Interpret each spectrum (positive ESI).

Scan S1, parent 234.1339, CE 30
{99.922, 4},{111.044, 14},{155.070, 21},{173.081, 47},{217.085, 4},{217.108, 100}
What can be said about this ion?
Likely Lactone G (AA-DEG), O=C1CCCCC(=O)OCCOCCO1 (C10H16O5, [M+NH4]+). (p = 0.84). Eluted at 60 s.
Assigned peaks: m/z 217.108 C10H17O5+ loss of NH3; m/z 173.081 C8H13O4+ loss of C2H7NO; m/z 155.070 C8H11O3+ loss of C2H9NO2; m/z 111.044 C6H7O2+
Chance of each structure for C10H16O5 [M+NH4]+: Lactone G (AA-DEG), O=C1CCCCC(=O)OCCOCCO1, p=84%; none of these, p=16%

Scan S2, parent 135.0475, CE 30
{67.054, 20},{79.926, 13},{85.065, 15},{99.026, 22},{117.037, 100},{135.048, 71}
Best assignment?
Losses from the precursor: H2O to 117.037, 2 H2O to 99.026. Formula candidates: C5H11O2S+, score 0.89. If right, neutral C5H10O2S, [M+H]+. If C5H11O2S+: peaks explained: 117.037 C5H9OS+, 99.026 C5H7S+, 85.065 C5H9O+, 67.054 C5H7+. Eluted at 98 s.

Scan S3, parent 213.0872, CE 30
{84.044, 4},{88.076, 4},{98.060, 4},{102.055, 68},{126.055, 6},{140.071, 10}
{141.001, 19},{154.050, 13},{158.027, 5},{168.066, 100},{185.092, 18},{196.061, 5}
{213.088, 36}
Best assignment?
Losses from the precursor: CH3NO to 168.066. Fragments with one fitting formula: 168.066 C8H10NO3+, 154.050 C7H8NO3+, 140.071 C7H10NO2+, 126.055 C6H8NO2+, 102.055 C4H8NO2+. The spectrum may be mixed. Eluted at 109 s.

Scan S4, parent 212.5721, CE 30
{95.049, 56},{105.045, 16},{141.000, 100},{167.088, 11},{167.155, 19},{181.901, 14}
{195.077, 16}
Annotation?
Not annotated. Eluted at 174 s.

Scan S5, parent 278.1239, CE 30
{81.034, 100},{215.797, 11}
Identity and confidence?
Ion formula probably C11H20NO7+. (p = 0.86). Eluted at 184 s.
Assigned peaks: m/z 81.034 C5H5O+

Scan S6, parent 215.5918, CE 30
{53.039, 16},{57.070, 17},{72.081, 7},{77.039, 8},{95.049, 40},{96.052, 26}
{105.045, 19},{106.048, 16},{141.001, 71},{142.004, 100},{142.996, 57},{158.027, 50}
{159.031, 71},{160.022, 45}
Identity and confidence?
Not annotated. The spectrum may be mixed. Eluted at 185 s.

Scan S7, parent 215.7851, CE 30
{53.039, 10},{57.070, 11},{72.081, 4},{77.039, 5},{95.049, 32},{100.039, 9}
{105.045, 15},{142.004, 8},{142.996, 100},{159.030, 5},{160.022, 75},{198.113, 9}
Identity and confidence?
No annotation. The spectrum may be mixed. Eluted at 187 s.

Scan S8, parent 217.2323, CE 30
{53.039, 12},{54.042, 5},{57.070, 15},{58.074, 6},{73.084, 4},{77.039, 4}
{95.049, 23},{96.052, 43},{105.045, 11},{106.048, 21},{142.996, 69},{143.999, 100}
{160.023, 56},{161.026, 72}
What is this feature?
Unassigned. Eluted at 301 s.

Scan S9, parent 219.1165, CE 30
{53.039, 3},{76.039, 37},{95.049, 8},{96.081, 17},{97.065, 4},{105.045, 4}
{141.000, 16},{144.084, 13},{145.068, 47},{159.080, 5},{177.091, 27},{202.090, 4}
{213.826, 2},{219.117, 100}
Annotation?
Likely Thiofanox, CNC(=O)ON=C(CSC)C(C)(C)C (C9H18N2O2S, [M+H]+). (p = 0.77). Eluted at 364 s.
Assigned peaks: m/z 219.117 precursor; m/z 202.090 C9H16NO2S+ loss of NH3; m/z 145.068 C7H13OS+ loss of C2H6N2O; m/z 144.084 C7H14NS+ (piece *N=C(CSC)C(C)(C)C); m/z 105.045 C6H5N2+; m/z 97.065 C6H9O+; m/z 96.081 C6H10N+; m/z 95.049 C6H7O+; m/z 76.039 C2H6NO2+; m/z 53.039 C4H5+
Chance of each structure for C9H18N2O2S [M+H]+: Thiofanox, CNC(=O)ON=C(CSC)C(C)(C)C, p=77%; none of these, p=23%

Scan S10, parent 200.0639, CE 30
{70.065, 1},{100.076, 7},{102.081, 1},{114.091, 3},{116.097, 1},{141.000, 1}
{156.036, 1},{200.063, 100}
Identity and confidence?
No annotation. Eluted at 375 s.

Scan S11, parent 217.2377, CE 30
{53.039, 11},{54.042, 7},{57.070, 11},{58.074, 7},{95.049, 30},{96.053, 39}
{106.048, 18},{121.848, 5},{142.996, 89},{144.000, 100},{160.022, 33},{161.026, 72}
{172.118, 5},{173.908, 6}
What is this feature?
Unassigned. Eluted at 375 s.

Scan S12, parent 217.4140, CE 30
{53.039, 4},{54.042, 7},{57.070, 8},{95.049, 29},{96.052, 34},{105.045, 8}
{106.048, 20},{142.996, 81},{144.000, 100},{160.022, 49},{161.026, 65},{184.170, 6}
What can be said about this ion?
No annotation. Eluted at 375 s.

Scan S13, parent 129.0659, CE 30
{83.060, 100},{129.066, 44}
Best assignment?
Likely formula C5H8N2O2 ([M+H]+, ion C5H9N2O2+). (p = 0.73). Eluted at 488 s.
Assigned peaks: m/z 129.066 precursor; m/z 83.060 C4H7N2+ loss of CH2O2

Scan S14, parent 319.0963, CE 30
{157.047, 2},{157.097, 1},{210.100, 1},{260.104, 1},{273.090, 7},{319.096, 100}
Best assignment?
Losses from the precursor: CH2O2 to 273.090. Formula candidates: C12H19N2O6S+, score 0.54. If right, neutral C12H18N2O6S, [M+H]+. If C12H19N2O6S+: fragment formulas: 273.090 C11H17N2O4S+, 157.097 C7H13N2O2+. Eluted at 492 s.

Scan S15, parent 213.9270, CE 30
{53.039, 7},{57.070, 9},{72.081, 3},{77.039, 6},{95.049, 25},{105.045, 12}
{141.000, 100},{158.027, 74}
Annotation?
No confident match or formula. Eluted at 510 s.

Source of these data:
Species: Arabidopsis thaliana
Acquired on: Thermo Q Exactive HF hybrid Orbitrap
Run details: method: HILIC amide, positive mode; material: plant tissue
Project: Arabidopsis Nit1 knockout metabolomics
